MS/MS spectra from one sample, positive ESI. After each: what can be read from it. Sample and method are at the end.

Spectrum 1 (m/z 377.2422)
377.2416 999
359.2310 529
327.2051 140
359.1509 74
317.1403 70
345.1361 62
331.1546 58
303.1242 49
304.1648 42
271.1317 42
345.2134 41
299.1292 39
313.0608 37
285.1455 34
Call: Best ion formula, uncertain: C21H33N2O4+. Estimated probability 0.59. tR 5.5 min.
Peak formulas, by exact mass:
- 327.2051 = C20H27N2O2+ loss of CH6O2
- 359.2310 = C21H31N2O3+ loss of H2O
- 377.2416 = precursor

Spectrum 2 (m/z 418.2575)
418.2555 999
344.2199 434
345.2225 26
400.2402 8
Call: Best ion formula, uncertain: C24H36NO5+. Estimated probability 0.83. tR 5.6 min.
Peak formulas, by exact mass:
- 344.2199 = C21H30NO3+ loss of C3H6O2
- 418.2555 = precursor

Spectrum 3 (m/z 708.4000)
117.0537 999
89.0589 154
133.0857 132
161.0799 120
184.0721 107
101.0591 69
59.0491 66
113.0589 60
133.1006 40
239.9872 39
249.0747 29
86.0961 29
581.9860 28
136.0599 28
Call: [M+NH4]+ of C30H58O17; a weak lead is COC(=O)COCCOCCOCCOCCOCCOCCOCCOCCOCCOCCOCCOCCOCC(=O)OC or something close to it. Likely class: Carboxylic acids and derivatives. Estimated probability 0.52. tR 5.6 min.
Structure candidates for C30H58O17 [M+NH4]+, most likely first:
- COC(=O)COCCOCCOCCOCCOCCOCCOCCOCCOCCOCCOCCOCCOCC(=O)OC: 0.41
- O=C(O)CCOCCOCCOCCOCCOCCOCCOCCOCCOCCOCCOCCOCCOCCC(=O)O: 0.30
- not listed: 0.29
Peak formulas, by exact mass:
- 59.0491 = C3H7O+
- 89.0589 = C4H9O2+
- 101.0591 = C5H9O2+
- 113.0589 = C6H9O2+
- 117.0537 = C5H9O3+
- 133.0857 = C6H13O3+
- 133.1006 = C10H13+
- 161.0799 = C7H13O4+
- 184.0721 = C9H12O4+•

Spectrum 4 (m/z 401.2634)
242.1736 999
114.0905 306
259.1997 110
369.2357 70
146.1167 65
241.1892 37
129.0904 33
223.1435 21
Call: [M+H]+ of C20H36N2O6; a weak lead is COC(=O)CCCCCNC(=O)CCCCC(=O)NCCCCCC(=O)OC or something close to it. Likely class: Fatty Acyls. Estimated probability 0.52. tR 5.6 min.
Peak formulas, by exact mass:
- 114.0905 = C6H12NO+
- 146.1167 = C7H16NO2+
- 242.1736 = C13H24NO3+
- 259.1997 = C13H27N2O3+
- 369.2357 = C19H33N2O5+ loss of CH4O

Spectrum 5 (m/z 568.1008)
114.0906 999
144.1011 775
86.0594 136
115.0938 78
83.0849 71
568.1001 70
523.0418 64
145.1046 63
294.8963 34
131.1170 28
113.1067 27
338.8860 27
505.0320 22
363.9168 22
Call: Low-mass fragments fit 144.1011 C7H14NO2+, 114.0906 C6H12NO+, 86.0594 C4H8NO+, 83.0849 C6H11+. No formula scored well. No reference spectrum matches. tR 5.5 min.

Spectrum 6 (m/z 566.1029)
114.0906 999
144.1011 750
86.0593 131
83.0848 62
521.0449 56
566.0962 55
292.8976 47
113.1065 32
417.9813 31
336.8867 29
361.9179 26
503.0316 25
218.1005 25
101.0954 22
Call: Low-mass fragments fit 144.1011 C7H14NO2+, 114.0906 C6H12NO+, 86.0593 C4H8NO+, 83.0848 C6H11+. No formula scored well. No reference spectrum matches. tR 5.5 min.

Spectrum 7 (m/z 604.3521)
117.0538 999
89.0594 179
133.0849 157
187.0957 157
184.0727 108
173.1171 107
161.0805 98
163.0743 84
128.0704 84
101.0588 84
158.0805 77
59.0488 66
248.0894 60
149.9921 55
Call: Ion C26H54NO14+, likely [M+NH4]+ of C26H50O14; structure open. Likely class: Carboxylic acids and derivatives. This scan alone may not settle the call. Estimated probability 0.89. tR 5.2 min.
Structure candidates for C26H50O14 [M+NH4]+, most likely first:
- CCOC(=O)CCOCCOCCOCCOCCOCCOCCOCCOCCOCCOCC(=O)OC: 0.38
- COC(=O)CCOCCOCCOCCOCCOCCOCCOCCOCCOCCOCCC(=O)OC: 0.11
- not listed: 0.51
Peak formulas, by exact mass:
- 59.0488 = C3H7O+
- 89.0594 = C4H9O2+
- 101.0588 = C5H9O2+
- 117.0538 = C5H9O3+
- 133.0849 = C6H13O3+
- 158.0805 = C7H12NO3+
- 161.0805 = C7H13O4+
- 163.0743 = C10H11O2+
- 173.1171 = C9H17O3+
- 184.0727 = C9H12O4+•
- 187.0957 = C9H15O4+
- 248.0894 = C13H14NO4+

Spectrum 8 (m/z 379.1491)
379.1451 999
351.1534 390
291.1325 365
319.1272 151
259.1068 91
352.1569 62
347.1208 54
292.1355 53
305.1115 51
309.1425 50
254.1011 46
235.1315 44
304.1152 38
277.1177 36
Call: Losses from the precursor: CO to 351.1534, CH4O to 347.1208, C2H4O2 to 319.1272. Candidate ion formulas, none certain: C18H23N2O7+ 0.89. The first would be C18H22N2O7 as [M+H]+. If C18H23N2O7+: fragment formulas: 351.1534 C17H23N2O6+, 347.1208 C17H19N2O6+, 319.1272 C16H19N2O5+, 309.1425 C15H21N2O5+, 305.1115 C15H17N2O5+, 304.1152 C16H18NO5+, 291.1325 C15H19N2O4+, 259.1068 C14H15N2O3+, 254.1011 C12H16NO5+, 235.1315 C14H19O3+. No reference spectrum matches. tR 5.2 min.

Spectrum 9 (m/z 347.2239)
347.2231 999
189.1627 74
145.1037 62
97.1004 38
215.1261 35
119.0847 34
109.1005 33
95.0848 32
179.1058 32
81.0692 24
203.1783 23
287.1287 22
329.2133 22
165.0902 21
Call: Losses from the precursor: H2O to 329.2133. Candidate ion formulas, none certain: C18H35O4S+ 0.65. The first would be C18H34O4S as [M+H]+. If C18H35O4S+: peaks explained: 329.2133 C18H33O3S+, 215.1261 C11H19O4+, 203.1783 C15H23+, 189.1627 C14H21+, 179.1058 C11H15O2+, 165.0902 C10H13O2+, 145.1037 C8H17S+, 119.0847 C9H11+, 109.1005 C8H13+, 97.1004 C7H13+, 95.0848 C7H11+, 81.0692 C6H9+. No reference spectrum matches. tR 5.4 min.

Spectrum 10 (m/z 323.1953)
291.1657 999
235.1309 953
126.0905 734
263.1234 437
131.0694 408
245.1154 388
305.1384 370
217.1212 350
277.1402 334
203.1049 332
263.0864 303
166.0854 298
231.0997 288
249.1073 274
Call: Best ion formula, uncertain: C17H27N2O4+. Estimated probability 0.59. tR 5.6 min.
Peak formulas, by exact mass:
- 126.0905 = C7H12NO+
- 131.0694 = C6H11O3+
- 166.0854 = C9H12NO2+
- 203.1049 = C13H15O2+
- 217.1212 = C14H17O2+
- 231.0997 = C14H15O3+ loss of C3H12N2O
- 235.1309 = C14H19O3+ loss of C3H8N2O
- 245.1154 = C15H17O3+ loss of C2H10N2O

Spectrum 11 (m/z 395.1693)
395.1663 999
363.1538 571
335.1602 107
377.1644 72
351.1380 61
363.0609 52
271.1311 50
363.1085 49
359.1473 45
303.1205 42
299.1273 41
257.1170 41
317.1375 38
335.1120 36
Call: Ion formula C20H27O8+; adduct and structure open. This scan alone may not settle the call. tR 5.3 min.

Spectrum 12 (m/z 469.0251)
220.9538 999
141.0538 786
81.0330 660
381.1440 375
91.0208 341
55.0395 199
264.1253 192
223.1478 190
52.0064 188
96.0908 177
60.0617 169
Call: Low-mass fragments fit 141.0538 C7H9O3+, 81.0330 C5H5O+. No formula scored well. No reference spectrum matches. tR 5.4 min.

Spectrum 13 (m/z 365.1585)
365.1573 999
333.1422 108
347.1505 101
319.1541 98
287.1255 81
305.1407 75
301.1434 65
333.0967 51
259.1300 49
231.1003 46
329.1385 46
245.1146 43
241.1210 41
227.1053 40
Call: Ion C19H25O7+, likely [M+H]+ of C19H24O7; structure open. tR 5.3 min.

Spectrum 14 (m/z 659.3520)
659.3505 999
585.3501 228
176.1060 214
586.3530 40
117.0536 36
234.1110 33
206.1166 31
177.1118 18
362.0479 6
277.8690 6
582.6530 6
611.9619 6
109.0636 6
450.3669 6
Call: Losses from the precursor: C2H2O3 to 585.3501. Low-mass fragments fit 117.0536 C5H9O3+. No formula scored well. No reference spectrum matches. tR 5.2 min.

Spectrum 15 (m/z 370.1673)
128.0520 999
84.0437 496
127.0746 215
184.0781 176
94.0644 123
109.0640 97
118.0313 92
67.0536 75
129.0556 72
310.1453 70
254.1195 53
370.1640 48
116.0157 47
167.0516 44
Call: Ion C18H28NO5S+, likely [M+H]+ of C18H27NO5S; structure open. Estimated probability 0.84. tR 5.3 min.
Peak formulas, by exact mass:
- 67.0536 = C5H7+
- 84.0437 = C4H6NO+
- 94.0644 = C6H8N+
- 109.0640 = C7H9O+
- 116.0157 = C4H6NOS+
- 118.0313 = C4H8NOS+
- 127.0746 = C7H11O2+
- 128.0520 = C6H10NS+
- 167.0516 = C9H11OS+
- 184.0781 = C9H14NOS+
- 254.1195 = C13H20NO2S+
- 310.1453 = C16H24NO3S+ loss of C2H4O2
- 370.1640 = precursor

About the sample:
Source given for the study: environmental samples
Mass spectrometer: LTQ Orbitrap Elite
Study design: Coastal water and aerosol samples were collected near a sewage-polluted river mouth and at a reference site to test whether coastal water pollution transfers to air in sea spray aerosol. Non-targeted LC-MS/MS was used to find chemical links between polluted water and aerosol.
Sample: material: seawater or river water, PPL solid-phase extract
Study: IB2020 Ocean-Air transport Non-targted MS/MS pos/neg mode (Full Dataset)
